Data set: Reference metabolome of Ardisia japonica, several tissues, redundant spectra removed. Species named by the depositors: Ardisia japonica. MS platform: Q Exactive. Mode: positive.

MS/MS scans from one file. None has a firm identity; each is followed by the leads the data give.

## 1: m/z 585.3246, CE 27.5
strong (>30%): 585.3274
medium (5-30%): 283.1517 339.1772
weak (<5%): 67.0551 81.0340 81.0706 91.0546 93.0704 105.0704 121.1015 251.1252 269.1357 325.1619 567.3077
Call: Low-mass fragments fit 121.1015 C9H13+, 105.0704 C8H9+, 93.0704 C7H9+, 91.0546 C7H7+, 81.0340 C5H5O+. Candidate ion formulas, none certain: C28H50NaO11+ 0.25.

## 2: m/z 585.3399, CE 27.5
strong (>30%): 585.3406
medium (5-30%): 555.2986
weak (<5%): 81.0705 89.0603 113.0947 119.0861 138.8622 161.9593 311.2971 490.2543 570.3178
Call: Ion formula probably C32H50NaO8+.

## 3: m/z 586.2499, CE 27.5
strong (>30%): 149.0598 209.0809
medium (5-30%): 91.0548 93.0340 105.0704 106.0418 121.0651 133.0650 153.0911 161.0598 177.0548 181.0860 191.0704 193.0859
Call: [M+NH4]+ of C27H36O13; a weak lead is Citrusin B, COc1cc(C(O)C(CO)Oc2c(OC)cc(C=CCO)cc2OC)ccc1OC1OC(CO)C(O)C(O)C1O or something close to it.
Candidates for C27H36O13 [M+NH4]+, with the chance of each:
- Citrusin B, COc1cc(C(O)C(CO)Oc2c(OC)cc(C=CCO)cc2OC)ccc1OC1OC(CO)C(O)C(O)C1O 0.29
- Guaiacylglycerol beta-sinapyl ether 7-O-glucoside, COc1cc(C(OC2OC(CO)C(O)C(O)C2O)C(CO)Oc2c(OC)cc(C=CCO)cc2OC)ccc1O 0.11
- COc1cc(C(O)C(CO)Oc2c(OC)cc(C=CCOC3OC(CO)C(O)C(O)C3O)cc2OC)ccc1O 0.03
- something else 0.57
Peak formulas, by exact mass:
- 91.0548 C7H7+
- 93.0340 C6H5O+
- 105.0704 C8H9+
- 106.0418 C7H6O+•
- 121.0651 C8H9O+
- 133.0650 C9H9O+
- 149.0598 C9H9O2+
- 153.0911 C9H13O2+
- 161.0598 C10H9O2+
- 177.0548 C10H9O3+
- 181.0860 C10H13O3+
- 191.0704 C11H11O3+
- 193.0859 C11H13O3+
- 209.0809 C11H13O4+

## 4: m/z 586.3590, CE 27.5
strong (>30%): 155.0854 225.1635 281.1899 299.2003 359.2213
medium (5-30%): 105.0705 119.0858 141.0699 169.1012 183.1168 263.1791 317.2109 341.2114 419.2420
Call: Ion C30H52NO10+, likely [M+NH4]+ of C30H48O10; structure open.
Peak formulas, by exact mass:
- 105.0705 C8H9+
- 119.0858 C9H11+
- 141.0699 C11H9+
- 155.0854 C12H11+
- 169.1012 C13H13+
- 183.1168 C14H15+
- 225.1635 C17H21+
- 263.1791 C20H23+
- 281.1899 C20H25O+
- 299.2003 C20H27O2+
- 317.2109 C20H29O3+

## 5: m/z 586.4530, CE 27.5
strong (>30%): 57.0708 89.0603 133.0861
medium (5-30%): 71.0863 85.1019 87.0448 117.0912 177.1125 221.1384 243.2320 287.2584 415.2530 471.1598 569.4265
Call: [M+NH4]+ of C29H60O10; a weak lead is CCCCCCCCCCCOCCOCCOCCOCCOCCOCCOCCOCCOCCO or something close to it.
Candidates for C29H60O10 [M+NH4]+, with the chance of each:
- CCCCCCCCCCCOCCOCCOCCOCCOCCOCCOCCOCCOCCO 0.62
- something else 0.38
Peak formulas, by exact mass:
- 57.0708 C4H9+
- 71.0863 C5H11+
- 85.1019 C6H13+
- 87.0448 C4H7O2+
- 89.0603 C4H9O2+
- 117.0912 C6H13O2+
- 133.0861 C6H13O3+
- 177.1125 C8H17O4+
- 221.1384 C10H21O5+
- 243.2320 C15H31O2+
- 287.2584 C17H35O3+
- 415.2530 C18H39O10+
- 569.4265 C29H61O10+ (NH3 lost)

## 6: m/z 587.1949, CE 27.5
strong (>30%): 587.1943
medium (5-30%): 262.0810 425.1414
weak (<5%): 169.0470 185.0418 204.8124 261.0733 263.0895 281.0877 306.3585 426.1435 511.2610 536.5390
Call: Ion C24H36NaO15+, likely [M+Na]+ of C24H36O15; structure open.
Peak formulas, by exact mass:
- 185.0418 C6H10NaO5+
- 261.0733 C12H14NaO5+
- 262.0810 C12H15NaO5+•
- 263.0895 C12H16NaO5+
- 281.0877 C10H17O9+
- 425.1414 C18H26NaO10+
- 587.1943 C24H36NaO15+ precursor

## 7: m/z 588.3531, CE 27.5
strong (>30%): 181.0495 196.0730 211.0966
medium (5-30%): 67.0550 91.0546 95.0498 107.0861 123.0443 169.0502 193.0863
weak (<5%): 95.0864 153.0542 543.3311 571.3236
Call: Low-mass fragments fit 123.0443 C7H7O2+, 107.0861 C8H11+, 91.0546 C7H7+.

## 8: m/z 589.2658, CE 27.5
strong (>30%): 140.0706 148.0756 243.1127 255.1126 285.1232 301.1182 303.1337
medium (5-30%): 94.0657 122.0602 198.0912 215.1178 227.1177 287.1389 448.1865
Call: Ion C32H37N4O7+, likely [M+H]+ of C32H36N4O7; structure open.
Peak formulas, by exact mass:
- 94.0657 C6H8N+
- 122.0602 C7H8NO+
- 140.0706 C7H10NO2+
- 148.0756 C9H10NO+
- 198.0912 C13H12NO+
- 215.1178 C13H15N2O+
- 227.1177 C14H15N2O+
- 243.1127 C14H15N2O2+
- 255.1126 C15H15N2O2+
- 285.1232 C16H17N2O3+
- 287.1389 C16H19N2O3+
- 301.1182 C16H17N2O4+
- 303.1337 C16H19N2O4+
- 448.1865 C25H26N3O5+

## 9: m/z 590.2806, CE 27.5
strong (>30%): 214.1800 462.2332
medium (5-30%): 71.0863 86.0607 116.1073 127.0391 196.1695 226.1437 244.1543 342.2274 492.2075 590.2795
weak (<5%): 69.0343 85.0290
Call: Candidate ion formulas, none certain: C27H44NO13+ 0.84. Assuming C27H44NO13+: fragment formulas: 492.2075 C21H34NO12+, 462.2332 C21H36NO10+, 342.2274 C18H32NO5+, 244.1543 C12H22NO4+, 226.1437 C12H20NO3+, 214.1800 C12H24NO2+, 196.1695 C12H22NO+, 127.0391 C6H7O3+, 85.0290 C4H5O2+, 71.0863 C5H11+, 69.0343 C4H5O+.

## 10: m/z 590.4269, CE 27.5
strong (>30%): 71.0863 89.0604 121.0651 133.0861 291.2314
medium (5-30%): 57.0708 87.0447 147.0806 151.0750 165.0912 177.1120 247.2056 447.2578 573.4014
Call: [M+NH4]+ of C31H56O9; a weak lead is CCCCCCCCCc1ccc(OCCOCCOCCOCCOCCOCCOCCOCCO)cc1 or something close to it.
Candidates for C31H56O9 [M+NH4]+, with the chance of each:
- CCCCCCCCCc1ccc(OCCOCCOCCOCCOCCOCCOCCOCCO)cc1 0.30
- CCCCCCC(C)(C)c1ccc(OCCOCCOCCOCCOCCOCCOCCOCCO)cc1 0.20
- something else 0.50
Peak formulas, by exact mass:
- 57.0708 C4H9+
- 71.0863 C5H11+
- 87.0447 C4H7O2+
- 121.0651 C8H9O+
- 147.0806 C10H11O+
- 151.0750 C9H11O2+
- 165.0912 C10H13O2+
- 247.2056 C17H27O+
- 291.2314 C19H31O2+
- 447.2578 C22H39O9+
- 573.4014 C31H57O9+ (NH3 lost)

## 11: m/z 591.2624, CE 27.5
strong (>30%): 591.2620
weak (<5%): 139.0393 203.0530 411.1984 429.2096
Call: Ion C25H44NaO14+, likely [M+Na]+ of C25H44O14; structure open.
Peak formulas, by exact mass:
- 139.0393 C7H7O3+
- 203.0530 C6H12NaO6+
- 411.1984 C19H32NaO8+
- 429.2096 C19H34NaO9+
- 591.2620 C25H44NaO14+ precursor

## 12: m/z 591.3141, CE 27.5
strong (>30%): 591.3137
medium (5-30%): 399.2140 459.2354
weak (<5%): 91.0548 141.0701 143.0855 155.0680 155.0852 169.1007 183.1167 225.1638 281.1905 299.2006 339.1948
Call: Ion formula probably C30H48NaO10+.
Peak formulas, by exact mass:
- 91.0548 C7H7+
- 141.0701 C11H9+
- 143.0855 C11H11+
- 155.0680 C6H12NaO3+
- 155.0852 C12H11+
- 169.1007 C13H13+
- 183.1167 C14H15+
- 225.1638 C17H21+
- 281.1905 C20H25O+
- 299.2006 C20H27O2+
- 399.2140 C22H32NaO5+
- 459.2354 C24H36NaO7+
- 591.3137 C30H48NaO10+ precursor

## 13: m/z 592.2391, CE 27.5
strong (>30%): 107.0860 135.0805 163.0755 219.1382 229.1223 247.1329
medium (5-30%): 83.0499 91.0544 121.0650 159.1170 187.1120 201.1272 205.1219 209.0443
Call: Ion formula probably C29H38NO12+.
Peak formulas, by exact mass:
- 83.0499 C5H7O+
- 91.0544 C7H7+
- 107.0860 C8H11+
- 121.0650 C8H9O+
- 135.0805 C9H11O+
- 159.1170 C12H15+
- 163.0755 C10H11O2+
- 187.1120 C13H15O+
- 201.1272 C14H17O+
- 205.1219 C13H17O2+
- 209.0443 C10H9O5+
- 219.1382 C14H19O2+
- 229.1223 C15H17O2+
- 247.1329 C15H19O3+

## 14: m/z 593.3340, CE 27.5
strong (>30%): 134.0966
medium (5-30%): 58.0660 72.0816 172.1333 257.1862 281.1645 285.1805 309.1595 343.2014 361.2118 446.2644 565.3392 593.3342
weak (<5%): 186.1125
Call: Likely Acremonamide, CC(C)C1NC(=O)C(C(C)C)OC(=O)C(C)N(C)C(=O)C(Cc2ccccc2)NC(=O)C(Cc2ccccc2)N(C)C1=O or a close isomer (C33H44N4O6, [M+H]+).
Candidates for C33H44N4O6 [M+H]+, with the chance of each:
- Acremonamide, CC(C)C1NC(=O)C(C(C)C)OC(=O)C(C)N(C)C(=O)C(Cc2ccccc2)NC(=O)C(Cc2ccccc2)N(C)C1=O 0.74
- something else 0.26
Peak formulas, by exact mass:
- 58.0660 C3H8N+
- 72.0816 C4H10N+
- 134.0966 C9H12N+
- 172.1333 C9H18NO2+
- 186.1125 C9H16NO3+
- 257.1862 C13H25N2O3+
- 281.1645 C18H21N2O+
- 285.1805 C14H25N2O4+
- 309.1595 C19H21N2O2+
- 343.2014 C20H27N2O3+
- 361.2118 C20H29N2O4+
- 446.2644 C24H36N3O5+
- 565.3392 C32H45N4O5+ (CO lost)
- 593.3342 C33H45N4O6+ precursor

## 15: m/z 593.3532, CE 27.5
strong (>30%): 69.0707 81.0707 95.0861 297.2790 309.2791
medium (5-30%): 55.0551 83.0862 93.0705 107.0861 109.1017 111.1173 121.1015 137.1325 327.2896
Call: Ion C29H53O12+, likely [M+H]+ of C29H52O12; structure open.
Peak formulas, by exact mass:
- 55.0551 C4H7+
- 69.0707 C5H9+
- 81.0707 C6H9+
- 83.0862 C6H11+
- 93.0705 C7H9+
- 95.0861 C7H11+
- 107.0861 C8H11+
- 109.1017 C8H13+
- 111.1173 C8H15+
- 121.1015 C9H13+
- 137.1325 C10H17+
- 297.2790 C19H37O2+
- 309.2791 C20H37O2+
- 327.2896 C20H39O3+

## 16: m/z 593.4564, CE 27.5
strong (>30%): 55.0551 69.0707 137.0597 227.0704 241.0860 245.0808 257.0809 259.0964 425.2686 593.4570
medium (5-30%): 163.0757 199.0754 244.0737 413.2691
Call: Ion formula probably C39H61O4+.
Peak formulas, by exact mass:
- 55.0551 C4H7+
- 69.0707 C5H9+
- 137.0597 C8H9O2+
- 163.0757 C10H11O2+
- 199.0754 C13H11O2+
- 227.0704 C14H11O3+
- 241.0860 C15H13O3+
- 244.0737 C14H12O4+•
- 245.0808 C14H13O4+
- 257.0809 C15H13O4+
- 259.0964 C15H15O4+
- 413.2691 C26H37O4+
- 425.2686 C27H37O4+
- 593.4570 C39H61O4+ precursor

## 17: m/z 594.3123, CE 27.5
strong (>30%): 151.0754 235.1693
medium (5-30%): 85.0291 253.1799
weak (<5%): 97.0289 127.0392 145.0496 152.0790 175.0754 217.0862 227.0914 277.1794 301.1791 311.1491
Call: Candidate ion formulas, none certain: C27H48NO13+ 0.85. If right, neutral C27H44O13, [M+NH4]+. Assuming C27H48NO13+: fragment formulas: 253.1799 C15H25O3+, 235.1693 C15H23O2+, 151.0754 C9H11O2+, 85.0291 C4H5O2+.

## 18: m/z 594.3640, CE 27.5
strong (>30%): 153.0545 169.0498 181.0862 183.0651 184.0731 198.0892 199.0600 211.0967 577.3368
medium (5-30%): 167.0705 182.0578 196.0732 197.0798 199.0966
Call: Losses from the precursor: NH3 to 577.3368. Candidate ion formulas, none certain: C32H52NO9+ 0.83. If right, neutral C32H48O9, [M+NH4]+. Assuming C32H52NO9+: fragment formulas: 577.3368 C32H49O9+, 211.0967 C11H15O4+, 199.0966 C10H15O4+, 199.0600 C9H11O5+, 183.0651 C9H11O4+, 181.0862 C10H13O3+, 169.0498 C8H9O4+, 167.0705 C9H11O3+, 153.0545 C8H9O3+.

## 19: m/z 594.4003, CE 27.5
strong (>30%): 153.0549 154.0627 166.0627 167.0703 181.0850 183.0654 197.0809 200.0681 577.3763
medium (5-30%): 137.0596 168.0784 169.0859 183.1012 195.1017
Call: Low-mass fragments fit 153.0549 C8H9O3+.

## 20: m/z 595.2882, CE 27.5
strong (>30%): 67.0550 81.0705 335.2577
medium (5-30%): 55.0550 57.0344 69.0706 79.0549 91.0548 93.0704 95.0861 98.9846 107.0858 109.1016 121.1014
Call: Likely the lipid LPI 18:3 (C27H47O12P, [M+H]+).
Peak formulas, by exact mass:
- 55.0550 C4H7+
- 57.0344 C3H5O+
- 67.0550 C5H7+
- 69.0706 C5H9+
- 79.0549 C6H7+
- 81.0705 C6H9+
- 91.0548 C7H7+
- 93.0704 C7H9+
- 95.0861 C7H11+
- 98.9846 H4O4P+
- 107.0858 C8H11+
- 109.1016 C8H13+
- 121.1014 C9H13+
- 335.2577 C21H35O3+

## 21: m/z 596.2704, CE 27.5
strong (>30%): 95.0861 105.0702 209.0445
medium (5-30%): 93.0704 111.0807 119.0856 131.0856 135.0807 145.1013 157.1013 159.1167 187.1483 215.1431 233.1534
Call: Ion formula probably C29H42NO12+.
Peak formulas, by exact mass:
- 93.0704 C7H9+
- 95.0861 C7H11+
- 105.0702 C8H9+
- 111.0807 C7H11O+
- 119.0856 C9H11+
- 131.0856 C10H11+
- 135.0807 C9H11O+
- 145.1013 C11H13+
- 157.1013 C12H13+
- 159.1167 C12H15+
- 187.1483 C14H19+
- 209.0445 C10H9O5+
- 215.1431 C15H19O+
- 233.1534 C15H21O2+

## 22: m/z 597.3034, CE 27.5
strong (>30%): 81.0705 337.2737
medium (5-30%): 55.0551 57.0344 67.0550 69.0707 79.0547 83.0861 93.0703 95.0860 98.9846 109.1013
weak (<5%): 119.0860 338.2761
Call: Tentatively the lipid LPI 18:2 (C27H49O12P, [M+H]+).
Peak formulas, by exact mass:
- 55.0551 C4H7+
- 57.0344 C3H5O+
- 67.0550 C5H7+
- 69.0707 C5H9+
- 79.0547 C6H7+
- 81.0705 C6H9+
- 83.0861 C6H11+
- 93.0703 C7H9+
- 95.0860 C7H11+
- 98.9846 H4O4P+
- 109.1013 C8H13+
- 119.0860 C9H11+
- 337.2737 C21H37O3+

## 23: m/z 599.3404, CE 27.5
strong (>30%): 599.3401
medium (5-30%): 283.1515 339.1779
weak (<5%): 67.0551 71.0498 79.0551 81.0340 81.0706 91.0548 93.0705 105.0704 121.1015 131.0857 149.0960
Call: Ion formula probably C29H52NaO11+.
Peak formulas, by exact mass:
- 67.0551 C5H7+
- 71.0498 C4H7O+
- 79.0551 C6H7+
- 81.0340 C5H5O+
- 81.0706 C6H9+
- 91.0548 C7H7+
- 93.0705 C7H9+
- 105.0704 C8H9+
- 121.1015 C9H13+
- 131.0857 C10H11+
- 149.0960 C10H13O+
- 283.1515 C13H24NaO5+
- 339.1779 C16H28NaO6+
- 599.3401 C29H52NaO11+ precursor

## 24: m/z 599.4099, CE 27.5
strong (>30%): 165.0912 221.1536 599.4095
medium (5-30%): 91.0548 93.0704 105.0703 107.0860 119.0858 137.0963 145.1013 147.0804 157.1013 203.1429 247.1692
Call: Ion formula probably C40H55O4+.
Peak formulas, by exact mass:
- 91.0548 C7H7+
- 93.0704 C7H9+
- 105.0703 C8H9+
- 107.0860 C8H11+
- 119.0858 C9H11+
- 137.0963 C9H13O+
- 145.1013 C11H13+
- 147.0804 C10H11O+
- 157.1013 C12H13+
- 165.0912 C10H13O2+
- 203.1429 C14H19O+
- 221.1536 C14H21O2+
- 247.1692 C16H23O2+
- 599.4095 C40H55O4+ precursor

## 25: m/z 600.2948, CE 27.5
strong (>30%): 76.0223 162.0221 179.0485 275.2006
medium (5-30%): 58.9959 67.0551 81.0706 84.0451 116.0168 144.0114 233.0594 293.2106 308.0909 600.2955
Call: Ion formula probably C28H46N3O9S+. Likely class: Carboxylic acids and derivatives.
Peak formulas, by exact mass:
- 58.9959 C2H3S+
- 67.0551 C5H7+
- 76.0223 C2H6NS+
- 81.0706 C6H9+
- 84.0451 C4H6NO+
- 116.0168 C4H6NOS+
- 144.0114 C5H6NO2S+
- 162.0221 C5H8NO3S+
- 275.2006 C18H27O2+
- 293.2106 C18H29O3+
- 600.2955 C28H46N3O9S+ precursor

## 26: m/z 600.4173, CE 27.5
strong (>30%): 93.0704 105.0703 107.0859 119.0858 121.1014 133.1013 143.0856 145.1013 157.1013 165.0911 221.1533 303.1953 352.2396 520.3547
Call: Low-mass fragments fit 157.1013 C12H13+, 145.1013 C11H13+, 143.0856 C11H11+, 133.1013 C10H13+, 121.1014 C9H13+, 119.0858 C9H11+, 107.0859 C8H11+, 105.0703 C8H9+, 93.0704 C7H9+. Candidate ion formulas, none certain: C36H59NO4P+ 0.15.

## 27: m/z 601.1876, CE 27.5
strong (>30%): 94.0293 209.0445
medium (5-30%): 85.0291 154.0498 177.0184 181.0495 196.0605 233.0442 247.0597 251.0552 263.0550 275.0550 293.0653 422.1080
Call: Candidate ion formulas, none certain: C25H33N2O15+ 0.59. Assuming C25H33N2O15+: fragment formulas: 422.1080 C19H20NO10+, 293.0653 C14H13O7+, 275.0550 C14H11O6+, 263.0550 C13H11O6+, 251.0552 C12H11O6+, 247.0597 C13H11O5+, 233.0442 C12H9O5+, 209.0445 C10H9O5+, 196.0605 C9H10NO4+, 181.0495 C9H9O4+, 177.0184 C9H5O4+, 154.0498 C7H8NO3+, 94.0293 C5H4NO+, 85.0291 C4H5O2+.

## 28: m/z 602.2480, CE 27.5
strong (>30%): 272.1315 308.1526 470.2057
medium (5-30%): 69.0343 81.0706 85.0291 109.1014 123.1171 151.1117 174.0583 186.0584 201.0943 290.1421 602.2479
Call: Losses from the precursor: C5H8O4 to 470.2057. Low-mass fragments fit 151.1117 C10H15O+, 123.1171 C9H15+, 109.1014 C8H13+.

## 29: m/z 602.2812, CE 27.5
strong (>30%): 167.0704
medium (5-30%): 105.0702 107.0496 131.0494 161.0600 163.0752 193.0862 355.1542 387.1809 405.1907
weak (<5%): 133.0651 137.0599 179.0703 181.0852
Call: [M+NH4]+ of C28H40O13; a weak lead is COc1cc(CC(CO)C(COC2OC(CO)C(O)C(O)C2O)Cc2cc(OC)c(O)c(OC)c2)cc(OC)c1O or something close to it.
Candidates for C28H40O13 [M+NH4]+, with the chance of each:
- COc1cc(CC(CO)C(COC2OC(CO)C(O)C(O)C2O)Cc2cc(OC)c(O)c(OC)c2)cc(OC)c1O 0.23
- COCC(Cc1cc(OC)c(O)c(OC)c1)C(COC1OC(CO)C(O)C(O)C1O)Cc1cc(O)c(O)c(OC)c1 0.04
- COc1cc(CC(CO)C(CO)Cc2cc(OC)c(OC3OC(CO)C(O)C(O)C3O)c(OC)c2)cc(OC)c1O 0.03
- something else 0.70
Peak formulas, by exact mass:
- 105.0702 C8H9+
- 107.0496 C7H7O+
- 131.0494 C9H7O+
- 133.0651 C9H9O+
- 161.0600 C10H9O2+
- 163.0752 C10H11O2+
- 167.0704 C9H11O3+
- 179.0703 C10H11O3+
- 181.0852 C10H13O3+
- 193.0862 C11H13O3+
- 405.1907 C22H29O7+
